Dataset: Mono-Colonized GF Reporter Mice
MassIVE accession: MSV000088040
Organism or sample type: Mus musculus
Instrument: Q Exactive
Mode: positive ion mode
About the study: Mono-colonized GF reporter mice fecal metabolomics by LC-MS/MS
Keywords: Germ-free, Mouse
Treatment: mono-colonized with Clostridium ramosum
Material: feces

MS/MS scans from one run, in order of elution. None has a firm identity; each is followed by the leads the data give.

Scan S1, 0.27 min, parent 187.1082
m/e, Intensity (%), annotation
60.0813, 4, C3H10N+
70.0655, 100, C4H8N+
71.0688, 4, 
72.0811, 16, C4H10N+
84.0809, 7, C5H10N+
128.0709, 7, C6H10NO2+ (loss of C2H5NO)
130.0502, 9, C5H8NO3+ (loss of C3H7N)
187.1082, 19, precursor
Assignment: C8H15N2O3+; most likely C8H14N2O3 as [M+H]+. No structure assigned.
Chance of each structure for C8H14N2O3 [M+H]+: H-pro-ala-oh, CC(NC(=O)C1CCCN1)C(=O)O, p=38% | not listed, p=62%

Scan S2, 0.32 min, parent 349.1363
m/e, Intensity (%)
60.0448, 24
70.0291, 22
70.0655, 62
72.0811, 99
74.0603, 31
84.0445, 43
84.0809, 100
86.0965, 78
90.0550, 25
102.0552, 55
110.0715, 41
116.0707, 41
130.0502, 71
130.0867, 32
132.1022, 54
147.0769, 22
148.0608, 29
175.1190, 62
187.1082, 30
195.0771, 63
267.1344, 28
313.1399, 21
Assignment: Ranked ion formulas (unconfirmed): C12H21N4O8+ (score 0.23, explains 96%). By mass alone: 148.0608 C5H10NO4+, 147.0769 C5H11N2O3+, 132.1022 C6H14NO2+, 130.0867 C6H12NO2+, 130.0502 C5H8NO3+, 116.0707 C5H10NO2+, 110.0715 C5H8N3+, 102.0552 C4H8NO2+, 90.0550 C3H8NO2+, 86.0965 C5H12N+, 84.0809 C5H10N+, 84.0445 C4H6NO+, 74.0603 C3H8NO+, 72.0811 C4H10N+, 70.0655 C4H8N+, 70.0291 C3H4NO+, 60.0448 C2H6NO+.

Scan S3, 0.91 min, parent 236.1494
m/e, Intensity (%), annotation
70.0655, 14, C4H8N+
72.0811, 16, C4H10N+
84.0810, 16, C5H10N+
90.9768, 39, 
95.0857, 36, C7H11+
97.0649, 79, C6H9O+
109.1015, 35, C8H13+
111.0441, 21, C6H7O2+
120.0812, 29, C8H10N+
127.0757, 23, C7H11O2+
137.0963, 21, C9H13O+ (loss of CH9NO4)
147.0811, 21, C10H11O+ (loss of H11NO4)
148.1118, 13, 
155.1069, 100, C9H15O2+ (loss of CH7NO3)
162.0663, 27, 
166.0866, 33, C9H12NO2+ (loss of CH10O3)
183.1022, 28, C10H15O3+ (loss of 2 H2O + NH3)
190.0624, 13, 
192.1025, 14, 
197.0168, 14, 
213.9231, 23, 
219.1236, 18, C10H19O5+ (loss of NH3)
Assignment: Tentative composition C10H22NO5+.
Chance of each structure for C10H18O5 [M+NH4]+: 2-Hydroxydecanedioic acid, O=C(O)CCCCCCCC(O)C(=O)O, p=14% | not listed, p=86%

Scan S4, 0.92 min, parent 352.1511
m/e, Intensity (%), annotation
70.0656, 6, C4H8N+
84.0446, 13, C4H6NO+
84.0809, 9, C5H10N+
86.0967, 11, C5H12N+
120.0811, 100, C8H10N+
129.1025, 8, C6H13N2O+
130.0503, 13, C5H8NO3+
137.0792, 6, 
148.0605, 44, C5H10NO4+
149.1904, 6, 
170.0602, 6, C11H8NO+
177.1025, 89, C10H13N2O+
177.1598, 5, 
178.1058, 14, 
205.0977, 10, C11H13N2O2+
295.1959, 5, 
313.2793, 6, 
Assignment: Tentatively Gly-Phe-Glu, NCC(=O)NC(Cc1ccccc1)C(=O)NC(CCC(=O)O)C(=O)O or a related isomer (C16H21N3O6, [M+H]+). Class: Carboxylic acids and derivatives.
Chance of each structure for C16H21N3O6 [M+H]+: Gly-Phe-Glu, NCC(=O)NC(Cc1ccccc1)C(=O)NC(CCC(=O)O)C(=O)O, p=63% | Phe-Gly-Glu, NC(Cc1ccccc1)C(=O)NCC(=O)NC(CCC(=O)O)C(=O)O, p=3% | not listed, p=34%

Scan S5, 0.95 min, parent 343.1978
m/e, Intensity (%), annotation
70.0655, 100, C4H8N+
72.0811, 17, C4H10N+
86.0966, 50, C5H12N+
89.0598, 8, C4H9O2+
91.8889, 10, 
96.0407, 7, 
110.0718, 16, C5H8N3+
116.0708, 9, C5H10NO2+
125.0714, 9, C6H9N2O+
155.1177, 11, C8H15N2O+
183.1132, 31, C9H15N2O2+
184.1085, 11, C8H14N3O2+
195.0761, 8, C9H11N2O3+
211.1082, 10, C10H15N2O3+
229.1554, 30, C11H21N2O3+
239.1383, 15, C12H19N2O3+
267.1342, 16, C13H19N2O4+ (loss of C2H8N2O)
291.3447, 7, 
309.1448, 35, 
325.1873, 8, C15H25N4O4+ (loss of H2O)
326.1713, 18, C15H24N3O5+ (loss of NH3)
343.1976, 10, precursor
Assignment: Tentatively Asn-Pro-Ile, CCC(C)C(NC(=O)C1CCCN1C(=O)C(N)CC(N)=O)C(=O)O or a related isomer (C15H26N4O5, [M+H]+).
Chance of each structure for C15H26N4O5 [M+H]+: Asn-Pro-Ile, CCC(C)C(NC(=O)C1CCCN1C(=O)C(N)CC(N)=O)C(=O)O, p=13% | Asn-Pro-Leu, CC(C)CC(NC(=O)C1CCCN1C(=O)C(N)CC(N)=O)C(=O)O, p=8% | not listed, p=79%

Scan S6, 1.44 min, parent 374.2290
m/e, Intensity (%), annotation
70.0654, 4, C4H8N+
72.0811, 9, C4H10N+
86.0965, 100, C5H12N+
101.0711, 4, C4H9N2O+
132.1024, 6, C6H14NO2+
148.0608, 6, C5H10NO4+
173.1287, 13, C8H17N2O2+
175.1077, 6, C7H15N2O3+
199.1812, 23, C11H23N2O+
201.1240, 4, C9H17N2O3+
227.1756, 17, C12H23N2O2+
261.1448, 10, C11H21N2O5+
Assignment: Tentatively Ile-Ile-Glu, CCC(C)C(N)C(=O)NC(C(=O)NC(CCC(=O)O)C(=O)O)C(C)CC or a related isomer (C17H31N3O6, [M+H]+).
Chance of each structure for C17H31N3O6 [M+H]+: Ile-Ile-Glu, CCC(C)C(N)C(=O)NC(C(=O)NC(CCC(=O)O)C(=O)O)C(C)CC, p=16% | Leu-Leu-Glu, CC(C)CC(N)C(=O)NC(CC(C)C)C(=O)NC(CCC(=O)O)C(=O)O, p=10% | Ile-Leu-Glu, CCC(C)C(N)C(=O)NC(CC(C)C)C(=O)NC(CCC(=O)O)C(=O)O, p=7% | Leu-Ile-Glu, CCC(C)C(NC(=O)C(N)CC(C)C)C(=O)NC(CCC(=O)O)C(=O)O, p=5% | not listed, p=62%

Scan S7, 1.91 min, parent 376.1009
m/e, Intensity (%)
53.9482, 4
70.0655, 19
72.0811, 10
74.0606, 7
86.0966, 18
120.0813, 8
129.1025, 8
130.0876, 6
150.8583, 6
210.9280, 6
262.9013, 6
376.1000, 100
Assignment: By mass alone: 129.1025 C6H13N2O+, 120.0813 C8H10N+, 86.0966 C5H12N+, 74.0606 C3H8NO+, 72.0811 C4H10N+, 70.0655 C4H8N+.

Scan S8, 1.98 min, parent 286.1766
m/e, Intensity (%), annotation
70.0655, 21, C4H8N+
72.0811, 11, C4H10N+
75.0556, 5, C2H7N2O+
86.0966, 33, C5H12N+
116.0708, 100, C5H10NO2+
117.0743, 8, 
129.1026, 22, C6H13N2O+
132.1025, 6, C6H14NO2+
143.1182, 72, C7H15N2O+
144.1213, 6, 
157.0974, 5, C7H13N2O2+
171.1132, 8, C8H15N2O2+
264.0179, 5, 
Assignment: Tentatively Gly-Ile-Pro, CCC(C)C(NC(=O)CN)C(=O)N1CCCC1C(=O)O or a related isomer (C13H23N3O4, [M+H]+). Class: Carboxylic acids and derivatives.
Chance of each structure for C13H23N3O4 [M+H]+: Gly-Ile-Pro, CCC(C)C(NC(=O)CN)C(=O)N1CCCC1C(=O)O, p=50% | Gly-Leu-Pro, CC(C)CC(NC(=O)CN)C(=O)N1CCCC1C(=O)O, p=7% | not listed, p=43%

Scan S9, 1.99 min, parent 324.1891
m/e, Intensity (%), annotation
70.0655, 65, C4H8N+
72.0812, 5, C4H10N+
84.0445, 5, C4H6NO+
84.0810, 8, C5H10N+
86.0965, 12, C5H12N+
91.8885, 7, 
99.9172, 4, 
105.1145, 4, 
110.0715, 6, C5H8N3+
116.0708, 18, C5H10NO2+
117.0913, 7, C6H13O2+
120.0659, 5, C4H10NO3+
120.0811, 18, C8H10N+
140.0686, 11, C5H11NNaO2+
164.0684, 5, C7H11NNaO2+
183.1496, 45, C10H19N2O+
199.0724, 5, 
211.1447, 28, C11H19N2O2+
214.0909, 4, 
225.1211, 44, C9H18N2NaO3+ (loss of C5H9NO)
293.0945, 5, 
324.1894, 100, precursor
Assignment: C14H27N3NaO4+; most likely C14H27N3O4 as [M+Na]+. No structure assigned. This ion alone may not settle the call.

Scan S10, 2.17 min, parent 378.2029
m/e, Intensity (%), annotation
70.0655, 100, C4H8N+
72.0811, 6, C4H10N+
86.0966, 5, C5H12N+
136.0761, 40, C8H10NO+
215.1392, 93, C10H19N2O3+
216.1429, 8, 
233.1285, 15, C13H17N2O2+
261.1235, 9, C14H17N2O3+
378.2024, 10, precursor
Assignment: Tentatively Tyr-Pro-Val, CC(C)C(NC(=O)C1CCCN1C(=O)C(N)Cc1ccc(O)cc1)C(=O)O or a related isomer (C19H27N3O5, [M+H]+).
Chance of each structure for C19H27N3O5 [M+H]+: Tyr-Pro-Val, CC(C)C(NC(=O)C1CCCN1C(=O)C(N)Cc1ccc(O)cc1)C(=O)O, p=70% | not listed, p=30%

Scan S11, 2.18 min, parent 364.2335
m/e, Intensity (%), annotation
70.0655, 45, 
72.0811, 18, 
84.0445, 12, 
84.0810, 27, 
86.0966, 90, 
101.0599, 29, C5H9O2+
102.0551, 17, 
109.0650, 18, C7H9O+
110.0717, 14, 
115.0756, 22, C6H11O2+
116.0709, 9, 
120.0810, 100, 
123.0807, 21, C8H11O+
130.0654, 16, 
139.0756, 12, C8H11O2+
169.0861, 15, C9H13O3+
173.0924, 22, 
187.1447, 20, 
215.1396, 11, 
233.1651, 36, 
249.1240, 27, 
364.2321, 21, precursor
Assignment: Composition C17H34NO7+; not identified further. A better scan would help confirm this.

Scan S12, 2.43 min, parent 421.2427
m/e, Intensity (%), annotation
70.0655, 24, C4H8N+
72.0811, 8, C4H10N+
73.0651, 5, C4H9O+
84.0809, 9, C5H10N+
86.0965, 15, C5H12N+
97.0648, 4, C6H9O+
109.0651, 5, C7H9O+
116.0708, 8, C5H10NO2+
119.0854, 3, C9H11+
120.0810, 5, C8H10N+
123.0805, 5, C8H11O+
133.1016, 6, C10H13+
136.0763, 4, C8H10NO+
138.0530, 19, C5H9NNaO2+
173.1326, 8, C13H17+
191.1436, 4, C13H19O+
209.1540, 5, C13H21O2+
225.1211, 23, C9H18N2NaO3+
237.1212, 3, C10H18N2NaO3+
322.1743, 59, C14H25N3NaO4+ (loss of C5H9NO)
323.1776, 11, 
421.2424, 100, precursor
Assignment: C19H34N4NaO5+; most likely C19H34N4O5 as [M+Na]+. No structure assigned. Class: Polypeptides.
Chance of each structure for C19H34N4O5 [M+Na]+: CCC(C)C(N)C(=O)NC(C)C(=O)N1CCCC1C(=O)NC(C(=O)O)C(C)C (in silico), p=9% | CC(C)CC(N)C(=O)NC(C)C(=O)N1CCCC1C(=O)NC(C(=O)O)C(C)C (in silico), p=5% | not listed, p=86%

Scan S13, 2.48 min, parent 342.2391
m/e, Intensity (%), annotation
70.0655, 23, C4H8N+
84.0810, 5, C5H10N+
86.0966, 95, C5H12N+
116.0709, 100, C5H10NO2+
117.0742, 6, 
123.0419, 9, 
177.0551, 7, C10H9O3+
199.1810, 44, C11H23N2O+
200.1845, 6, 
211.0945, 8, 
227.1756, 15, C12H23N2O2+
248.1285, 6, 
255.1210, 4, 
Assignment: Tentatively Ile-Ile-Pro, CCC(C)C(N)C(=O)NC(C(=O)N1CCCC1C(=O)O)C(C)CC or a related isomer (C17H31N3O4, [M+H]+). Class: Carboxylic acids and derivatives.
Chance of each structure for C17H31N3O4 [M+H]+: Ile-Ile-Pro, CCC(C)C(N)C(=O)NC(C(=O)N1CCCC1C(=O)O)C(C)CC, p=25% | Ile-Leu-Pro, CCC(C)C(N)C(=O)NC(CC(C)C)C(=O)N1CCCC1C(=O)O, p=8% | Leu-Ile-Pro, CCC(C)C(NC(=O)C(N)CC(C)C)C(=O)N1CCCC1C(=O)O, p=5% | Leu-Leu-Pro, CC(C)CC(N)C(=O)NC(CC(C)C)C(=O)N1CCCC1C(=O)O, p=5% | not listed, p=57%

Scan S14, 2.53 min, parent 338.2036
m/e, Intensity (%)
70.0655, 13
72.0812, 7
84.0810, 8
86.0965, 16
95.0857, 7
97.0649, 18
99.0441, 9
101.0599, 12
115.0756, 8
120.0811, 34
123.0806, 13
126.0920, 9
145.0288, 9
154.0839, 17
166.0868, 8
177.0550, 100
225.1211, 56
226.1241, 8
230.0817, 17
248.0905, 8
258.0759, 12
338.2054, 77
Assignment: By mass alone: 126.0920 C7H12NO+, 123.0806 C8H11O+, 120.0811 C8H10N+, 115.0756 C6H11O2+, 101.0599 C5H9O2+, 99.0441 C5H7O2+, 97.0649 C6H9O+, 95.0857 C7H11+, 86.0965 C5H12N+, 84.0810 C5H10N+, 72.0812 C4H10N+, 70.0655 C4H8N+.

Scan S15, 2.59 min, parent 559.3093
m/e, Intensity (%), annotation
70.0655, 10, C4H8N+
72.0811, 5, C4H10N+
84.0445, 4, C4H6NO+
86.0965, 95, C5H12N+
87.0554, 4, C3H7N2O+
87.1000, 5, 
141.1028, 8, C7H13N2O+
155.1181, 16, C8H15N2O+
183.1132, 12, C9H15N2O2+
200.1399, 100, C9H18N3O2+
201.0875, 11, C8H13N2O4+
201.1239, 5, C9H17N2O3+
201.1434, 7, 
215.1391, 16, C10H19N2O3+
228.1344, 45, C10H18N3O3+
229.1377, 4, 
243.1340, 21, C11H19N2O4+
332.1815, 10, C14H26N3O6+
341.2183, 11, 
Assignment: C24H43N6O9+; most likely C24H42N6O9 as [M+H]+. No structure assigned.

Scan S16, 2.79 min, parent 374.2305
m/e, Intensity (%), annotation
70.0655, 35, C4H8N+
74.0967, 7, C4H12N+
84.0810, 9, C5H10N+
86.0966, 38, C5H12N+
87.0442, 5, C4H7O2+
91.8898, 6, 
101.0600, 6, C5H9O2+
102.0552, 14, C4H8NO2+
111.0807, 4, C7H11O+
113.0598, 7, C6H9O2+
116.0708, 23, C5H10NO2+
120.0810, 27, C8H10N+
123.0810, 5, C8H11O+
153.0913, 8, C9H13O2+
155.1180, 4, C8H15N2O+
156.1016, 6, C8H14NO2+
169.0863, 7, C9H13O3+
170.1172, 20, C9H16NO2+
205.0980, 4, C11H13N2O2+
215.1393, 100, C10H19N2O3+
216.1426, 15, 
243.1343, 10, C11H19N2O4+
Assignment: C17H32N3O6+; most likely C17H31N3O6 as [M+H]+. No structure assigned.

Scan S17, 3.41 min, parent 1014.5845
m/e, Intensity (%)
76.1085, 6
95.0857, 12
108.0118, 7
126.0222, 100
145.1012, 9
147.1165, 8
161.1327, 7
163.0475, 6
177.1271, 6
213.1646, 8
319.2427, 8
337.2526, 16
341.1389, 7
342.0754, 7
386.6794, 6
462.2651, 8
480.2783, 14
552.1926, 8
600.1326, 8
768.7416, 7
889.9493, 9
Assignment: By mass alone: 161.1327 C12H17+, 147.1165 C11H15+, 145.1012 C11H13+, 95.0857 C7H11+.

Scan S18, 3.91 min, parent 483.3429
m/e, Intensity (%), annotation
76.0395, 40, C2H6NO2+
81.0700, 11, C6H9+
95.0856, 14, C7H11+
121.1015, 11, C9H13+
123.0420, 14, 
158.0814, 32, C7H12NO3+
159.1169, 22, C12H15+
199.1490, 14, C15H19+
209.1329, 27, C16H17+
213.1642, 14, C16H21+
227.1435, 17, C16H19O+
227.1794, 13, C17H23+
229.1588, 10, C16H21O+
319.2423, 40, C24H31+
320.2451, 12, 
337.2524, 56, C24H33O+
338.2562, 21, 
412.2850, 100, C26H38NO3+ (loss of H9NO3)
413.2875, 44, 
430.2965, 34, C26H40NO4+ (loss of 2 H2O + NH3)
431.2989, 11, 
448.3054, 17, C26H42NO5+ (loss of H2O + NH3)
Assignment: [M+NH4]+ of C26H43NO6; best candidate, uncertain: glycocholic acid, CC(CCC(=O)NCC(=O)O)C1CCC2C3C(O)CC4CC(O)CCC4(C)C3CC(O)C12C. Class: Steroids and steroid derivatives.
Chance of each structure for C26H43NO6 [M+NH4]+: glycocholic acid, CC(CCC(=O)NCC(=O)O)C1CCC2C3C(O)CC4CC(O)CCC4(C)C3CC(O)C12C, p=70% | glycohyocholic acid, CC(CCC(=O)NCC(=O)O)C1CCC2C3C(O)C(O)C4CC(O)CCC4(C)C3CCC12C, p=6% | CC(CCC(=O)NCC(=O)O)C1CCC2C3(O)CCC4CC(O)CCC4(C)C3CC(O)C12C, p=3% | not listed, p=21%

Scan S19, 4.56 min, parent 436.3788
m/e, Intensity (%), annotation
69.0702, 37, C5H9+
81.0701, 22, C6H9+
91.8888, 16, 
95.0856, 17, C7H11+
97.0650, 24, C6H9O+
99.0442, 25, C5H7O2+
107.0857, 27, C8H11+
109.1013, 27, C8H13+
121.1015, 19, C9H13+
123.1171, 15, C9H15+
133.1014, 16, C10H13+
135.1169, 16, C10H15+
145.1015, 14, C11H13+
147.1172, 20, C11H15+
159.1169, 20, C12H15+
173.1328, 15, C13H17+
215.1794, 23, C16H23+
255.2107, 19, 
257.2266, 18, 
365.3206, 60, C27H41+ (loss of H9NO3)
383.3315, 100, C27H43O+ (loss of 2 H2O + NH3)
384.3351, 35, 
Assignment: C27H50NO3+; most likely C27H46O3 as [M+NH4]+. No structure assigned. Class: Steroids and steroid derivatives.

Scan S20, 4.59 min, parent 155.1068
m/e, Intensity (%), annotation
55.0548, 8, C4H7+
57.0339, 5, C3H5O+ (loss of C6H10O)
67.0546, 100, C5H7+ (loss of C4H8O2)
72.9374, 12, 
81.0701, 16, C6H9+ (loss of C3H6O2)
91.0544, 6, C7H7+ (loss of C2H8O2)
95.0856, 19, C7H11+ (loss of C2H4O2)
97.0649, 17, C6H9O+ (loss of C3H6O)
103.9561, 5, 
109.1014, 40, C8H13+ (loss of CH2O2)
110.0603, 7, 
110.1047, 8, 
111.0443, 9, C6H7O2+ (loss of C3H8)
111.0803, 5, C7H11O+ (loss of C2H4O)
113.1075, 24, 
113.9640, 17, 
114.0553, 18, 
114.0916, 7, 
131.9749, 6, 
137.0963, 8, C9H13O+ (loss of H2O)
138.0551, 8, 
149.9617, 9, 
Assignment: C9H15O2+; most likely C9H14O2 as [M+H]+. No structure assigned.

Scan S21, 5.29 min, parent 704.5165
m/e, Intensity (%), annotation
57.0704, 21, C4H9+
59.9227, 4, 
71.0842, 5, 
71.0858, 33, C5H11+
73.0651, 5, C4H9O+
85.1014, 26, C6H13+
87.0442, 17, C4H7O2+
89.0598, 100, C4H9O2+
91.8885, 6, 
104.1073, 6, 
117.0913, 9, C6H13O2+
133.0863, 37, C6H13O3+
162.0911, 5, C10H12NO+
173.1030, 6, 
177.1127, 12, C8H17O4+
248.7874, 5, 
585.9451, 6, 
616.3071, 6, 
Assignment: Tentatively CCCCCCCCCCOCCOCCOCCOCCOCCOCCOCCOCCOCCOCCOCCOCCO or a related isomer (C34H70O13, [M+NH4]+). Class: Organooxygen compounds.
Chance of each structure for C34H70O13 [M+NH4]+: CCCCCCCCCCOCCOCCOCCOCCOCCOCCOCCOCCOCCOCCOCCOCCO, p=55% | not listed, p=45%

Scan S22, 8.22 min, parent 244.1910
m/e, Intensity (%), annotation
55.0548, 6, C4H7+
81.0700, 7, C6H9+
90.9767, 9, 
95.0856, 9, C7H11+
97.1012, 7, C7H13+
107.0858, 10, C8H11+
107.9669, 22, 
121.1015, 8, C9H13+
161.0822, 9, 
163.1483, 13, C12H19+ (loss of CH7NO3)
167.9937, 18, 
173.1329, 5, C13H17+ (loss of H9NO3)
180.1751, 32, C12H22N+ (loss of CH2O2 + H2O)
181.1590, 7, C12H21O+ (loss of CH5NO2)
181.1785, 7, 
198.1860, 7, C12H24NO+ (loss of CH2O2)
202.1092, 8, 
203.1129, 4, 
208.1698, 12, C13H22NO+ (loss of 2 H2O)
220.1192, 5, 
226.1802, 100, C13H24NO2+ (loss of H2O)
227.1833, 16, 
Assignment: [M+H]+ of C13H25NO3; probably N-Undecanoylglycine, CCCCCCCCCCC(=O)NCC(=O)O or a near isomer. Class: Carboxylic acids and derivatives.
Chance of each structure for C13H25NO3 [M+H]+: N-Undecanoylglycine, CCCCCCCCCCC(=O)NCC(=O)O, p=77% | not listed, p=23%
